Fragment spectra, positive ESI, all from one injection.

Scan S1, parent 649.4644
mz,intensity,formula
649.4653,100,C36H66NaO8+ precursor
461.3640,4,C29H49O4+
447.3451,4,
404.4520,4,
393.2245,6,C20H34NaO6+
300.3748,3,
227.1274,4,C12H19O4+
211.0940,39,C9H16NaO4+
175.1493,3,C13H19+
173.1320,4,C13H17+
173.1177,4,C9H17O3+
161.1325,4,C12H17+
149.1331,5,C11H17+
137.1310,4,
133.1012,7,
127.1121,6,C8H15O+
125.0963,14,
123.1166,6,C9H15+
109.1011,24,C8H13+
107.0859,5,C8H11+
97.1012,17,C7H13+
95.0857,21,C7H11+
93.0702,4,C7H9+
87.0442,5,C4H7O2+
85.1013,3,C6H13+
83.0857,6,C6H11+
81.0702,22,C6H9+
79.0546,4,C6H7+
71.0859,7,C5H11+
69.0703,3,C5H9+
67.0546,18,C5H7+
59.0497,16,C3H7O+
57.0704,28,C4H9+
55.0546,3,C4H7+
Which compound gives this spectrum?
Best ion formula, uncertain: C36H66NaO8+. Retention time: 6.6 min.

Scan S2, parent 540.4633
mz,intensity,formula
522.5254,19,
447.3464,6,
302.3049,13,C18H40NO2+
284.2942,34,C18H38NO+
266.2834,17,C18H36N+
256.2637,12,C16H34NO+
211.1330,88,C12H19O3+
193.1224,76,C12H17O2+
175.1119,59,C12H15O+
165.1275,10,C11H17O+
157.1015,17,C12H13+
151.1119,13,C10H15O+
147.1169,19,C11H15+
133.1013,43,
131.0702,5,C6H11O3+
129.0548,20,C6H9O3+
125.0596,5,C7H9O2+
119.0859,8,C9H11+
113.0598,31,C6H9O2+
109.1012,7,C8H13+
105.0698,13,C8H9+
101.0598,46,C5H9O2+
99.0441,100,C5H7O2+
97.0650,4,C6H9O+
95.0855,14,C7H11+
93.0701,4,C7H9+
85.0650,36,C5H9O+
83.0857,14,C6H11+
83.0493,8,C5H7O+
81.0701,11,C6H9+
79.0546,5,C6H7+
71.0495,5,C4H7O+
69.0703,5,C5H9+
67.0546,7,C5H7+
60.0448,13,
55.0548,15,C4H7+
Which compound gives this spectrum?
Best ion formula, uncertain: C32H62NO5+. Estimated probability 0.58. Retention time: 6.6 min.

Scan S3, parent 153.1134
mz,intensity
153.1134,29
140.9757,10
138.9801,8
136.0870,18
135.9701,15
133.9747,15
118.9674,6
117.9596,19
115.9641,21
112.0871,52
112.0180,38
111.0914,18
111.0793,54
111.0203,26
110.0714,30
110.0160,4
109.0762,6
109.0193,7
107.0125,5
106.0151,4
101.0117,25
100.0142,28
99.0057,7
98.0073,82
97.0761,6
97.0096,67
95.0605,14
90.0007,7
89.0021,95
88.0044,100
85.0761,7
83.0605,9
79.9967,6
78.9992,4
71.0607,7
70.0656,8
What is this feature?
Best ion formula, uncertain: C7H13N4+. Some main peaks are unassigned, so the spectrum may be mixed. Retention time: 6.5 min.

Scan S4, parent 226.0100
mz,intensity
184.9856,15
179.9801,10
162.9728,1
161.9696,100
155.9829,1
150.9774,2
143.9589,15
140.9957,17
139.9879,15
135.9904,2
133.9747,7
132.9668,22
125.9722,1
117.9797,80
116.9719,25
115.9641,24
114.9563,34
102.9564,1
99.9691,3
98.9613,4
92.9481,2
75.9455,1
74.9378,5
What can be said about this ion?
Reads as inorganic or metal-containing ion. Estimated probability 0.80. Retention time: 6.5 min.

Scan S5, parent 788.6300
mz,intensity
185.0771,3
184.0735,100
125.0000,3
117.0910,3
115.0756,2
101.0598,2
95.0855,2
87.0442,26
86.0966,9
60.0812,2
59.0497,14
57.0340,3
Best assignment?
Small ions: 87.0442 C4H7O2+, 86.0966 C5H12N+, 59.0497 C3H7O+. Retention time: 6.6 min.

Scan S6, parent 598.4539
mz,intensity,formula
580.5686,31,
562.5562,7,
412.3657,58,
411.3625,100,
298.3106,21,C19H40NO+
282.2784,3,
280.2996,12,C19H38N+
196.1053,3,
195.1021,7,C11H15O3+
183.1012,11,C10H15O3+
167.1070,3,
165.0917,3,
157.1012,3,
151.1113,2,
149.1325,3,
133.0858,14,
121.1009,3,
117.0910,2,
109.1012,7,C8H13+
107.0856,3,
97.1011,3,
95.0857,14,C7H11+
93.0699,3,
89.0597,19,C4H9O2+
87.0443,3,
85.1013,10,C6H13+
83.0858,5,C6H11+
81.0702,23,C6H9+
73.0287,26,C3H5O2+
71.0857,11,C5H11+
69.0703,8,C5H9+
67.0547,3,
60.0449,11,
59.0496,21,C3H7O+
57.0704,18,C4H9+
57.0341,3,
Annotation?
Best ion formula, uncertain: C30H64NO10+. A better scan would help confirm this. Estimated probability 0.86. Retention time: 6.5 min.

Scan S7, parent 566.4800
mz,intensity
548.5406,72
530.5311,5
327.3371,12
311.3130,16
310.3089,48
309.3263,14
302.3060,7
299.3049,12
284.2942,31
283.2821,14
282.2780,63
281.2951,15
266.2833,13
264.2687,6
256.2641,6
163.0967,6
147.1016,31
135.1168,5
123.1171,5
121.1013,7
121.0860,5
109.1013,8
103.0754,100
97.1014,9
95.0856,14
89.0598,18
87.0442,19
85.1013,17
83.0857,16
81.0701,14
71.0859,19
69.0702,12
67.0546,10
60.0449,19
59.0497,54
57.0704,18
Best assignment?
Small ions: 135.1168 C10H15+, 109.1013 C8H13+, 103.0754 C5H11O2+, 97.1014 C7H13+, 95.0856 C7H11+, 89.0598 C4H9O2+, 87.0442 C4H7O2+, 85.1013 C6H13+, 83.0857 C6H11+, 81.0701 C6H9+, 71.0859 C5H11+, 69.0702 C5H9+, 67.0546 C5H7+, 60.0449 C2H6NO+, 59.0497 C3H7O+, 57.0704 C4H9+. Often a marker: 89.0598 (polyethylene glycol unit); isomers are possible. Retention time: 6.5 min.

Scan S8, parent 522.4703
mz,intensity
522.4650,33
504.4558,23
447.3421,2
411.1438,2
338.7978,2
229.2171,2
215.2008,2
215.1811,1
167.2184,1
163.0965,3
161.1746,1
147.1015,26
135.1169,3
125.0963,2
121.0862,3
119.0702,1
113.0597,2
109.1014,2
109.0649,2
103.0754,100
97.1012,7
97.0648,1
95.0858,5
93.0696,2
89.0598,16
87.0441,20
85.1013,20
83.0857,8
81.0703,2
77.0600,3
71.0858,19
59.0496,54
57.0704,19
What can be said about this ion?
Small ions: 97.1012 C7H13+, 95.0858 C7H11+, 89.0598 C4H9O2+, 87.0441 C4H7O2+, 85.1013 C6H13+, 83.0857 C6H11+, 71.0858 C5H11+, 59.0496 C3H7O+, 57.0704 C4H9+. Often a marker: 89.0598 (polyethylene glycol unit); isomers are possible. Retention time: 6.5 min.

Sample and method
Source: Homo sapiens
Instrument: Q Exactive
Preparation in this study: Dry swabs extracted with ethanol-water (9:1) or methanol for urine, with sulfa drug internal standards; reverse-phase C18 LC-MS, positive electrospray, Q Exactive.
Method: C18 positive ESI, Q Exactive
Clinical group: healthy
Extract: ethanol-water (9:1)
Material: arm skin
Data set: Amerindians UrbanizationGradient
MassIVE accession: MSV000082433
